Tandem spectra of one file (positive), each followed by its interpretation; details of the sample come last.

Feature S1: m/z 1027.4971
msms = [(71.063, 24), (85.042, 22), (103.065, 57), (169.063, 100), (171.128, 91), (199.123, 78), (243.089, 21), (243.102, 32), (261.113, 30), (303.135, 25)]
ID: No confident formula. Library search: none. Retention 388 s.

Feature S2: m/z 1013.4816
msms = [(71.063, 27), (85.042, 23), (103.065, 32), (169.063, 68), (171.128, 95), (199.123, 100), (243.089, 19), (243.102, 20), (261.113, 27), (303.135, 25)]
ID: No confident formula. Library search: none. Retention 390 s.

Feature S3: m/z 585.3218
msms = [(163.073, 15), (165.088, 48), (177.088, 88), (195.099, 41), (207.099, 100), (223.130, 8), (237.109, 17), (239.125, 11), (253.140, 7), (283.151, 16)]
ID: Tentative formulas, best first: C28H50NaO11+, score 0.12. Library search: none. Retention 395 s.

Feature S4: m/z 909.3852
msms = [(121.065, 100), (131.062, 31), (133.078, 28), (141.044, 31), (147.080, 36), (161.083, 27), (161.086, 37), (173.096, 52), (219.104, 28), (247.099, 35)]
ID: By mass alone: 141.044 C9H5N2+. No confident formula. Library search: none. Retention 409 s.

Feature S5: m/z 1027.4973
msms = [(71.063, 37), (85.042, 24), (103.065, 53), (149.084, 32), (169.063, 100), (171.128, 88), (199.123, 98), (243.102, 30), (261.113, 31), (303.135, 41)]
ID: No confident formula. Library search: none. Retention 411 s.

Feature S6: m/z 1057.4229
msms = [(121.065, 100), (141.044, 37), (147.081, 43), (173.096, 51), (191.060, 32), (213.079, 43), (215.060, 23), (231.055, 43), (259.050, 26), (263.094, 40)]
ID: By mass alone: 141.044 C9H5N2+, 121.065 C8H9O+. No confident formula. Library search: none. Retention 414 s.

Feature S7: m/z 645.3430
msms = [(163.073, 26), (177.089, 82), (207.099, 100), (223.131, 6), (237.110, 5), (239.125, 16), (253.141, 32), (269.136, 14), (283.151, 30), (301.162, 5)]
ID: Tentative formulas, best first: C30H54NaO13+, score 0.11. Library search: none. Retention 415 s.

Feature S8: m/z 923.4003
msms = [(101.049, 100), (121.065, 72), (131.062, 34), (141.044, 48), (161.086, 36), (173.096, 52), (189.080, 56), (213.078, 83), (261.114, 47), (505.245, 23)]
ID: By mass alone: 141.044 C9H5N2+. No confident formula. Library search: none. Retention 420 s.

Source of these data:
Species: Methylobacter tundripaludum
Acquired on: Q-Exactive
Preparation in this study: Q-Exactive LC-MS/MS with collision energy 15 or stepped; HPLC fractions of extract re-analysed.
Treatment: 15N-labelled nitrogen source
Genotype: wild type
Data set: Methylobacter Natural Product Discovery
Keywords: Natural Products, Mass spectrometry, MS/MS, Discovery
Repository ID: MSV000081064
